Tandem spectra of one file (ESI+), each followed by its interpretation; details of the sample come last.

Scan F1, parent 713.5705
121.1017 5 "C9H13+";
409.3321 16 "C25H45O4+";
431.3172 10 "C27H43O4+";
603.5299 6 "C37H72NaO4+";
625.5157 6 "C39H70NaO4+";
713.5691 100 "C43H78NaO6+ (precursor)"
Interpretation: Ion C43H78NaO6+, likely [M+Na]+ of C43H78O6; structure open. Likely class: Glycerolipids. This scan alone may not settle the call. Observed at 11.4 min.

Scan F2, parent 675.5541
383.3166 9 "C23H43O4+";
397.3289 10 "C22H46NaO4+";
405.2963 4 "C23H42NaO4+";
411.3503 5;
419.3109 5;
433.3233 4;
537.4878 11;
559.4800 7;
673.5412 13;
675.5535 100 "C40H76NaO6+ (precursor)"
Interpretation: Best ion formula, uncertain: C40H76NaO6+. Likely class: Glycerolipids. Observed at 11.9 min.

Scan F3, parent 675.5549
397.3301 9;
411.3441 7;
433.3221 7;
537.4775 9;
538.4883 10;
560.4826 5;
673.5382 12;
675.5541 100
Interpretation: Best ion formula, uncertain: C40H76NaO6+. This scan alone may not settle the call. Observed at 11.8 min.

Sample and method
MS platform: maXis
Study design: Metabolite profiling of commercial and homemade yogurts, milk with yogurt culture, and organic milk from a food metabolomics class project. Samples differ by product type and brand, with a few runs of solvent blanks and standards.
Sample metadata: method: C18 reverse phase, positive ESI, maXis Impact; run type: blank
Title: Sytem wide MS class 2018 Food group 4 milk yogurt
